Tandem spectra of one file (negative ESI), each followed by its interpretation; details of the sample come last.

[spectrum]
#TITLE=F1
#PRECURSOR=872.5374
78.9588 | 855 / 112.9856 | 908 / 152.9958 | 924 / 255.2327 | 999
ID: Lipid PI 37:4 (C46H81O13P, [M-H]-); chains and positions are not fixed. What was isolated is the M+1 isotope of that ion. CE 27.5.

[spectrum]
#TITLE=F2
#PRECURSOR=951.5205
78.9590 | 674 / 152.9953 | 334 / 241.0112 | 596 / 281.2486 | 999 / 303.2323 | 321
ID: Likely the lipid PI 38:5 (C47H81O13P, [M-H+HCOONa]-). This ion alone may not settle the call. CE 27.5.
Annotated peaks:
- m/z 78.9590 O3P-
- m/z 281.2486 C18H33O2-
- m/z 303.2323 C20H31O2-

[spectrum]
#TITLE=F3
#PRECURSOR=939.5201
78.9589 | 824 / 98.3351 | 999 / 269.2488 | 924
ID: Ion formula probably C47H81NaO15P-. Likely class: Glycerophospholipids. This ion alone may not settle the call. CE 27.5.
Annotated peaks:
- m/z 78.9589 O3P-
- m/z 269.2488 C17H33O2-

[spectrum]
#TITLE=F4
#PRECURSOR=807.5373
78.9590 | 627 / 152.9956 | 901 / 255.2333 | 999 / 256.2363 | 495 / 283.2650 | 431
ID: Ion formula probably C45H77NO9P-. Likely class: Glycerophospholipids. What was isolated is the M+1 isotope of that ion. CE 27.5.

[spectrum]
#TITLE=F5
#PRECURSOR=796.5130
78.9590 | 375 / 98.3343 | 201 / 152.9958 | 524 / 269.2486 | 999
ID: Likely the lipid PS 37:4 (C43H76NO10P, [M-H]-). CE 27.5.
Annotated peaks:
- m/z 78.9590 O3P-
- m/z 152.9958 C3H6O5P-
- m/z 269.2486 C17H33O2-

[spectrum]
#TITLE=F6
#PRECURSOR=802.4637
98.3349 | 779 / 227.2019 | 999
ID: Tentatively the lipid PE 36:6 (C41H70NO8P, [M-H+HCOONa]-). This ion alone may not settle the call. CE 27.5.
Annotated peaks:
- m/z 227.2019 C14H27O2-

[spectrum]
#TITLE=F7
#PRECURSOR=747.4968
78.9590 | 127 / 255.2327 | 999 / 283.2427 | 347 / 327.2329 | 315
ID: [M-H]- of C43H73O8P; probably CCC=CCC=CCC=CCC=CCC=CCC=CCCC(=O)OC(COC(=O)CCCCCCCCCCCCCCC)COP(=O)(O)OCC or a near isomer. Likely class: Glycerophospholipids. CE 27.5.
Annotated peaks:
- m/z 78.9590 O3P-
- m/z 255.2327 C16H31O2-
- m/z 283.2427 C21H31-
- m/z 327.2329 C22H31O2-
Ranked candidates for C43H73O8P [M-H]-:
- CCC=CCC=CCC=CCC=CCC=CCC=CCCC(=O)OC(COC(=O)CCCCCCCCCCCCCCC)COP(=O)(O)OCC, p=23%
- CCCCCCCCCC=CC=CC=CC=CC=CC=CC(=O)OC(COC(=O)CCCCCCCCCCCCCCC)COP(=O)(O)OCC, p=7%
- CCC=CCC=CCC=CCC=CCC=CCC=CCCC(=O)OC(COC(=O)CCCCCCCCCCCCCCCC)COP(=O)(O)OC, p=3%
- not listed, p=67%

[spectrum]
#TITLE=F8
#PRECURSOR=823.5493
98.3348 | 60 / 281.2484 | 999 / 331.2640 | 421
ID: The ion is C46H80O10P-. Likely class: Glycerophospholipids. CE 27.5.
Annotated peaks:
- m/z 281.2484 C18H33O2-
- m/z 331.2640 C22H35O2-

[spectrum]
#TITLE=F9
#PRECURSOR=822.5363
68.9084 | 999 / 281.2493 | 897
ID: The ion is C46H78O10P-. What was isolated is the M+1 isotope of that ion. CE 27.5.

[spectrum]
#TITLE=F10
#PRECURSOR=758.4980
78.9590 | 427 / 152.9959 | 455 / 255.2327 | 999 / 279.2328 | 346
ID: Likely the lipid PS 34:2 (C40H74NO10P, [M-H]-). CE 27.5.
Annotated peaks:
- m/z 78.9590 O3P-
- m/z 152.9959 C3H6O5P-
- m/z 255.2327 C16H31O2-
- m/z 279.2328 C18H31O2-

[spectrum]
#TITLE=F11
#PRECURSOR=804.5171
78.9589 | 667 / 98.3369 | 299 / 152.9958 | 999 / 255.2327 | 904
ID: Ion formula probably C45H75NO9P-. CE 27.5.
Annotated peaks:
- m/z 78.9589 O3P-
- m/z 152.9958 C3H6O5P-
- m/z 255.2327 C16H31O2-
Ranked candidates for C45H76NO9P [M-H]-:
- CCC=CCC=CCC=CCC=CCC=CCC=CCCC(=O)NCCOP(=O)(O)OCC(COC(=O)CCCCCCCCCCCCCCC)OC(C)=O, p=23%
- CCC=CCC=CCC=CCC=CCC=CCC=CCCC(=O)OC(COC(=O)CCCCCCCCCCCCCCC)COP(=O)(O)OCC(N)C(C)=O, p=16%
- CCCCCC=CCC=CCC=CCC=CCCCC(=O)NCCOP(=O)(O)OCC(COC(=O)CCCCCCCC=CC=CCCCCCC)OC(C)=O, p=4%
- not listed, p=57%

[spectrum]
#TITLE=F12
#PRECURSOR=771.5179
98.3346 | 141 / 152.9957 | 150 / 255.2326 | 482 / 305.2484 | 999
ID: Likely formula C42H77O10P ([M-H]-, ion C42H76O10P-). CE 27.5.
Annotated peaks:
- m/z 152.9957 C3H6O5P-
- m/z 255.2326 C16H31O2-
- m/z 305.2484 C20H33O2-

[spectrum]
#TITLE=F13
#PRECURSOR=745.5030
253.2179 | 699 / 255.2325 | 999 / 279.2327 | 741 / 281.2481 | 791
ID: Ion formula probably C40H74O10P-. CE 27.5.
Annotated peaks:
- m/z 253.2179 C16H29O2-
- m/z 255.2325 C16H31O2-
- m/z 279.2327 C18H31O2-
- m/z 281.2481 C18H33O2-

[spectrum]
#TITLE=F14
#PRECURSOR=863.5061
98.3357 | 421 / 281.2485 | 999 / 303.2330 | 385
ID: Ion formula probably C45H77NaO12P-. CE 27.5.
Annotated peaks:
- m/z 281.2485 C18H33O2-
- m/z 303.2330 C20H31O2-

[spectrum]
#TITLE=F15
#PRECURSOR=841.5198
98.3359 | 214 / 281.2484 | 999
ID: Ion formula probably C43H79NaO12P-. CE 27.5.
Annotated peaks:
- m/z 281.2484 C18H33O2-

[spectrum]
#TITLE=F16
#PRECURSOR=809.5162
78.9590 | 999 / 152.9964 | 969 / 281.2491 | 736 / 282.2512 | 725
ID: Likely the lipid PS 38:5 (C44H76NO10P, [M-H]-). What was isolated is the M+1 isotope of that ion. CE 27.5.

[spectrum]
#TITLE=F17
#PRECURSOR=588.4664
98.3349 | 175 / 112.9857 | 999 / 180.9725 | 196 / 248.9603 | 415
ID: Ion formula probably C33H66NO5S-. This spectrum alone may not be enough to confirm it. Much of the strong signal is not assigned to this ion. CE 27.5.

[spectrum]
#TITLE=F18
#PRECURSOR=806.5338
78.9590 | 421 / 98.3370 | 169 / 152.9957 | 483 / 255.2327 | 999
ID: Ion formula probably C45H77NO9P-. Likely class: Glycerophospholipids. CE 27.5.
Annotated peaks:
- m/z 78.9590 O3P-
- m/z 152.9957 C3H6O5P-
- m/z 255.2327 C16H31O2-
Ranked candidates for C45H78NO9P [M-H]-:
- CCCC=CCC=CCC=CCC=CCC=CCCC(=O)OC(COC(=O)CCCCCCCCCCCCCCCCC)COP(=O)(O)OCC(N)C(C)=O, p=22%
- CCCCCC=CCC=CCC=CCCCCC(=O)NCCOP(=O)(O)OCC(COC(=O)CCC)OC(=O)CCCCCCCC=CC=CCCCCCC, p=3%
- not listed, p=75%

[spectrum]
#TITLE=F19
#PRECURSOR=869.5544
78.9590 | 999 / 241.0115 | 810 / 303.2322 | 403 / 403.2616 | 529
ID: Tentatively the lipid PI O-38:5 (C47H83O12P, [M-H]-). CE 27.5.
Annotated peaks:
- m/z 78.9590 O3P-
- m/z 241.0115 C6H10O8P-
- m/z 303.2322 C20H31O2-
- m/z 403.2616 C21H40O5P-

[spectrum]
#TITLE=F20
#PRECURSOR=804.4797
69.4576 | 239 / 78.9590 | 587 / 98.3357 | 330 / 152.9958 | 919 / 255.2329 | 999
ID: Likely the lipid PS 36:4 (C42H74NO10P, [M+Na-2H]-). This ion alone may not settle the call. CE 27.5.
Annotated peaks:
- m/z 78.9590 O3P-
- m/z 255.2329 C16H31O2-

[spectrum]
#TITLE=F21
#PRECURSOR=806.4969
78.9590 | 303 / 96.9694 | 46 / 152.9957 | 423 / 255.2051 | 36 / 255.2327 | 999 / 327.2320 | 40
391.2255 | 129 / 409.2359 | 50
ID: Tentatively the lipid PS 38:6 (C44H74NO10P, [M-H]-). CE 27.5.
Annotated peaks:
- m/z 78.9590 O3P-
- m/z 96.9694 H2O4P-
- m/z 152.9957 C3H6O5P-
- m/z 255.2327 C16H31O2-
- m/z 391.2255 C19H36O6P-
- m/z 409.2359 C19H38O7P-

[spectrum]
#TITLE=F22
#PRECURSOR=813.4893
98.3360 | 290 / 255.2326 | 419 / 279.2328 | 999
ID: Ion formula probably C41H75NaO12P-. CE 27.5.
Annotated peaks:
- m/z 255.2326 C16H31O2-
- m/z 279.2328 C18H31O2-

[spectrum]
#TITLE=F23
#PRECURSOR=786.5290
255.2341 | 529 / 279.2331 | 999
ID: Likely formula C42H78NO10P ([M-H]-, ion C42H77NO10P-). Likely class: Glycerophospholipids. CE 27.5.
Annotated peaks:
- m/z 279.2331 C18H31O2-
Ranked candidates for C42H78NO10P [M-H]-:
- CCCCCC=CCC=CCCCCCCCC(=O)OC(COC(=O)CCCCCCCCCCCCCCC)COP(=O)(O)OCCNC(C)C(=O)O, p=7%
- CCCCCC=CCC=CCCCCCCCC(=O)OC(COC(=O)CCCCCCCCCCCCCCC)COP(=O)(O)OCCNC(=O)OCC (in silico), p=4%
- not listed, p=89%

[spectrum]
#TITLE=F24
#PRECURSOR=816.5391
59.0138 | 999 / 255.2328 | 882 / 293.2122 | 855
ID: Likely the lipid PC 34:3;O (C42H78NO9P, [M+HCOO]-). CE 27.5.
Annotated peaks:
- m/z 59.0138 C2H3O2-
- m/z 255.2328 C16H31O2-
- m/z 293.2122 C18H29O3-

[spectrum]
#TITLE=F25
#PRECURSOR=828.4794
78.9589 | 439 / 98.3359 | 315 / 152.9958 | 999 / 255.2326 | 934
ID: Likely the lipid PS 38:6 (C44H74NO10P, [M+Na-2H]-). This ion alone may not settle the call. CE 27.5.
Annotated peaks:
- m/z 78.9589 O3P-
- m/z 255.2326 C16H31O2-

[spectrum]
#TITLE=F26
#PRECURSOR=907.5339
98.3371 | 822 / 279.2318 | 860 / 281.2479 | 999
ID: Ion formula probably C49H80O13P-. CE 27.5.
Annotated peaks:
- m/z 279.2318 C18H31O2-
- m/z 281.2479 C18H33O2-

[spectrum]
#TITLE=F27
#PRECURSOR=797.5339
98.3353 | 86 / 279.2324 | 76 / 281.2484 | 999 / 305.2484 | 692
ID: Likely formula C44H79O10P ([M-H]-, ion C44H78O10P-). Likely class: Glycerophospholipids. CE 27.5.
Annotated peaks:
- m/z 279.2324 C18H31O2-
- m/z 281.2484 C18H33O2-
- m/z 305.2484 C20H33O2-

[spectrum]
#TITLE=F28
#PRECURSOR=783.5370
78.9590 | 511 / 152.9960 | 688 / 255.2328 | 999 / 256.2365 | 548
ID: Likely formula C43H78NO9P ([M-H]-, ion C43H77NO9P-). Likely class: Glycerophospholipids. What was isolated is the M+1 isotope of that ion. CE 27.5.

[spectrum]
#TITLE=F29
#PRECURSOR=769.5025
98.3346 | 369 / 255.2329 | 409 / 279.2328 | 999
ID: Likely formula C42H75O10P ([M-H]-, ion C42H74O10P-). Likely class: Glycerophospholipids. CE 27.5.
Annotated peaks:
- m/z 255.2329 C16H31O2-
- m/z 279.2328 C18H31O2-
